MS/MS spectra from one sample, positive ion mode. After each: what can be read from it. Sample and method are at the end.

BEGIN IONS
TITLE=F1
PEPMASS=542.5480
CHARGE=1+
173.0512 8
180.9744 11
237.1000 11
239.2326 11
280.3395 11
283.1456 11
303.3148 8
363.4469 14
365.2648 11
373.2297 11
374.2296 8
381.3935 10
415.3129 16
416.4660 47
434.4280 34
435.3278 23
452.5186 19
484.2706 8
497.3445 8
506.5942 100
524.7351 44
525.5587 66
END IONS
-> Tentative composition C34H72NO3+. A better scan would help confirm this. Retention 3823 s.

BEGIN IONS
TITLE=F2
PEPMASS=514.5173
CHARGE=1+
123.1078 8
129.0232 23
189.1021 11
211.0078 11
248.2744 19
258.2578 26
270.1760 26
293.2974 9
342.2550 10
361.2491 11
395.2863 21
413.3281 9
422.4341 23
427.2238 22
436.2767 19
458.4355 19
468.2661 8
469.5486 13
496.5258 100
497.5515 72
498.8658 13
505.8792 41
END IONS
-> Tentative composition C32H68NO3+. A better scan would help confirm this. Some main peaks are unassigned, so the spectrum may be mixed. Retention 3825 s.

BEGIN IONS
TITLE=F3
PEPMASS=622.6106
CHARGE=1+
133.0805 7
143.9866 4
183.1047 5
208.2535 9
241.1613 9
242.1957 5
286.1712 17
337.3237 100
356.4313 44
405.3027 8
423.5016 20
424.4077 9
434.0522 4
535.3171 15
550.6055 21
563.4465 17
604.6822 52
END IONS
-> Tentative composition C40H80NO3+. A better scan would help confirm this. Some main peaks are unassigned, so the spectrum may be mixed. Retention 3826 s.

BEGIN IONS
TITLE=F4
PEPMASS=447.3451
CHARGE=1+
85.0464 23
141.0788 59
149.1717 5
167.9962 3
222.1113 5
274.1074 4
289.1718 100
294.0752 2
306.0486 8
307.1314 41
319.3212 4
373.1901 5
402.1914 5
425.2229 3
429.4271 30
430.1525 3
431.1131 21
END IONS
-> Tentative composition C28H47O4+. A better scan would help confirm this. Some main peaks are unassigned, so the spectrum may be mixed. Retention 3829 s.

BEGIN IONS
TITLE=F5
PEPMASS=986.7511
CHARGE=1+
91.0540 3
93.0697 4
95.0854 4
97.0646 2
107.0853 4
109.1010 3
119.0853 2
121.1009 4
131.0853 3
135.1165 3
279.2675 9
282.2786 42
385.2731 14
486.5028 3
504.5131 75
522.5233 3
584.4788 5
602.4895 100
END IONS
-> Tentative composition C59H105NO8P+. Confidence 0.59. Retention 3834 s.
Fragment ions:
95.0854 = C7H11+
121.1009 = C9H13+
279.2675 = C19H35O+
282.2786 = C18H36NO+
385.2731 = C25H37O3+
504.5131 = C34H66NO+
584.4788 = C34H67NO4P+
Structure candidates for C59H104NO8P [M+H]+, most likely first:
0.41 CCC=CCC=CCC=CCC=CCC=CCC=CCCC(=O)OC(COC=CCCCCCCCCCCCCCC)COP(=O)(O)OCCNC(=O)CCCCCCCCCCCCCCC
0.59 not listed

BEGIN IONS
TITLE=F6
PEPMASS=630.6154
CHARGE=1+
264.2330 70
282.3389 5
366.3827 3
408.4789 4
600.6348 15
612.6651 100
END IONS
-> Ion formula C42H80NO2+; adduct and structure open. A better scan would help confirm this. Some main peaks are unassigned, so the spectrum may be mixed. Retention 3838 s.

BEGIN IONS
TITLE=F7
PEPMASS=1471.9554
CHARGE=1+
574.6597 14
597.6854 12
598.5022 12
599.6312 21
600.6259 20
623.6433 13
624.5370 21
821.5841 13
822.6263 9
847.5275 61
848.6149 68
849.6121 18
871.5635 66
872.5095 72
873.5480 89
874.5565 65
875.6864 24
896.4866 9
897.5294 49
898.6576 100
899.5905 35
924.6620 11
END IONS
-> Tentative composition C81H142NaO17P2+. A better scan would help confirm this. Some main peaks are unassigned, so the spectrum may be mixed. Retention 3841 s.

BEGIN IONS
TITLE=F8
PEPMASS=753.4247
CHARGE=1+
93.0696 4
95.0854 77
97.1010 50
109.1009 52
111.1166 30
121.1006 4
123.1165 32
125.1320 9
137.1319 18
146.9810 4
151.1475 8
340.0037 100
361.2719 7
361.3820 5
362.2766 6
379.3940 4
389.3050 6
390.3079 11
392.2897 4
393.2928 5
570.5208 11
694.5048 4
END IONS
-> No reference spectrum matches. No formula scored well. By mass alone: 151.1475 C11H19+, 137.1319 C10H17+, 125.1320 C9H17+, 123.1165 C9H15+, 111.1166 C8H15+, 109.1009 C8H13+, 97.1010 C7H13+, 95.0854 C7H11+. Retention 3842 s.

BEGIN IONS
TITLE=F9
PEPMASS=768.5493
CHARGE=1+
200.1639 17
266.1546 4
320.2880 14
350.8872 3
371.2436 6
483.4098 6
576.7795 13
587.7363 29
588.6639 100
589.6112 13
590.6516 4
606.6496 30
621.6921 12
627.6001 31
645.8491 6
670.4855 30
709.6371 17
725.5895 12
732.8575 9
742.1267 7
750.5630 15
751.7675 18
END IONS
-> Tentative composition C43H79NO8P+. Retention 3847 s.

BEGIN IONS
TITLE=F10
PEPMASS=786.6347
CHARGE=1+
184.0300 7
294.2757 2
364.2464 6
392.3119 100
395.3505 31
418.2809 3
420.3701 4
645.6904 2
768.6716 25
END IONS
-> Tentative composition C45H89NO7P+. Retention 3853 s.

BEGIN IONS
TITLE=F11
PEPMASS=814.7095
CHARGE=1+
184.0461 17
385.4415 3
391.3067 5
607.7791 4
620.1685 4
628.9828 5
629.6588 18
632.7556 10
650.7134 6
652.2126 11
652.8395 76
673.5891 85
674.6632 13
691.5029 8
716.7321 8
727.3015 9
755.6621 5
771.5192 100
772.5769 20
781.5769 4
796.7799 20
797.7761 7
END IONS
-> Tentative composition C48H96NO8+. A better scan would help confirm this. Some main peaks are unassigned, so the spectrum may be mixed. Retention 3857 s.

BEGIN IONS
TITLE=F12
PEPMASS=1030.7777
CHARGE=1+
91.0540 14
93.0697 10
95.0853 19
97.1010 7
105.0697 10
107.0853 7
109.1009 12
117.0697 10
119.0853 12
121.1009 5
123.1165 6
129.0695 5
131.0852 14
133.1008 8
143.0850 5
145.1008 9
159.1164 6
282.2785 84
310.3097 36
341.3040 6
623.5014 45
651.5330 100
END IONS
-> Tentative composition C61H109NO9P+. A better scan would help confirm this. Confidence 0.70. Retention 3861 s.
Fragment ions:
91.0540 = C7H7+
93.0697 = C7H9+
95.0853 = C7H11+
97.1010 = C7H13+
105.0697 = C8H9+
107.0853 = C8H11+
109.1009 = C8H13+
117.0697 = C9H9+
119.0853 = C9H11+
121.1009 = C9H13+
123.1165 = C9H15+
129.0695 = C10H9+
131.0852 = C10H11+
133.1008 = C10H13+
143.0850 = C11H11+
145.1008 = C11H13+
159.1164 = C12H15+
282.2785 = C18H36NO+
310.3097 = C20H40NO+
341.3040 = C21H41O3+
Structure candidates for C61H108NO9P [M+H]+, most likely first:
0.06 CCC=CCC=CCC=CCCCCCCCCCC(=O)OCC(COP(=O)(O)OCCNC(=O)CCCCCCCCCCCCCCC)OC(=O)CCCCCCCCCC=CCC=CCC=CCC
0.03 CCC=CCC=CCC=CCC=CCC=CCC=CCCCCCCCCCCCCCCCCC(=O)OCC(COP(=O)(O)OCCNC(=O)CCCCCCCCCCCCCCC)OC(=O)CCC
0.03 CCC=CCC=CCC=CCCCCCCCCCC(=O)OC(COC(=O)CCCCCCC=CCC=CCC=CCCCCC)COP(=O)(O)OCCNC(=O)CCCCCCCCCCCCCCC
0.88 not listed

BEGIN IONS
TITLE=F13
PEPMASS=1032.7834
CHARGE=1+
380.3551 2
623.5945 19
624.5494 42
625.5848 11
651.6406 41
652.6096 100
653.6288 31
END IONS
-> Tentative composition C61H109NO9P+. The selected precursor is its M+2 isotope peak. Retention 3864 s.

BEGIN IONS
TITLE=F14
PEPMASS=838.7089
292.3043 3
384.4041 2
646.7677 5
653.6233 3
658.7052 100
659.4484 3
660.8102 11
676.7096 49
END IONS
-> Ion formula C50H96NO8+; adduct and structure open. A better scan would help confirm this. Retention 3869 s.

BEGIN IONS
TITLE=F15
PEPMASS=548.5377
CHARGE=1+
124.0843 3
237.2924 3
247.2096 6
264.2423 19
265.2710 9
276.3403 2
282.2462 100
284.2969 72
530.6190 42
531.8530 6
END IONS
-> Tentative composition C36H70NO2+. Retention 3871 s.

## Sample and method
Organism: Mus musculus
MS platform: LTQ Orbitrap Velos
Sample metadata: method: LC-MS/MS lipidomics, positive mode, C18 150 mm; treatment: West Nile virus E218A mutant; strain: C57BL/6J; time: 1 days; extract: MPLEx chloroform/methanol, lipid phase; material: brain cortex
Study: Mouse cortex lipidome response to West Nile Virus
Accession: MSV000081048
